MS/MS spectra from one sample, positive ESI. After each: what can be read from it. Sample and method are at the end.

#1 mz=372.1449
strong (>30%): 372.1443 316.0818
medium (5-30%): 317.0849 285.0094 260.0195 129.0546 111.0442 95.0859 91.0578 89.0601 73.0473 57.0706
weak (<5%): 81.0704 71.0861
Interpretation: Precursor loses C4H8 to 316.0818. Low-mass fragments fit 129.0546 C6H9O3+, 111.0442 C6H7O2+, 95.0859 C7H11+, 89.0601 C4H9O2+, 81.0704 C6H9+, 71.0861 C5H11+. Ranked ion formulas (unconfirmed): C20H22NO6+ (score 0.14, explains 67%). Elutes at 55.5 min.

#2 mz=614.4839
strong (>30%): 133.0858 [C6H13O3+] 89.0601 [C4H9O2+]
medium (5-30%): 219.1739 [C15H23O+] 177.1126 [C8H17O4+] 145.1010 [C11H13+] 121.1012 [C9H13+] 119.0855 [C9H11+] 109.1015 [C8H13+] 107.0858 [C8H11+] 95.0858 [C7H11+] 90.0633 87.0444 [C4H7O2+] 81.0704 [C6H9+] 57.0704 [C4H9+]
Interpretation: Likely formula C31H64O10 ([M+NH4]+, ion C31H68NO10+). Class: Organooxygen compounds. (p = 0.75). Elutes at 55.5 min.
Possible structures for C31H64O10 [M+NH4]+ (probability): CCCCCCCCCCCCCOCCOCCOCCOCCOCCOCCOCCOCCOCCO (0.34) | other (0.66)

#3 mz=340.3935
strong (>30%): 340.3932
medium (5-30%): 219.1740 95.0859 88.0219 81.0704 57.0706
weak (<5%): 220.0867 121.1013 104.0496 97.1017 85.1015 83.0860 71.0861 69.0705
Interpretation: Low-mass fragments fit 121.1013 C9H13+, 104.0496 C7H6N+, 97.1017 C7H13+, 95.0859 C7H11+, 85.1015 C6H13+, 83.0860 C6H11+, 81.0704 C6H9+, 71.0861 C5H11+. Elutes at 55.5 min.

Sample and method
Species: Nelumbo nucifera
Acquired on: Q Exactive
Study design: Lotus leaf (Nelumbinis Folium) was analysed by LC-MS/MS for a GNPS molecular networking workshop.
Sample metadata: material: leaf; method: Q Exactive
Data set: Workshop molecular network
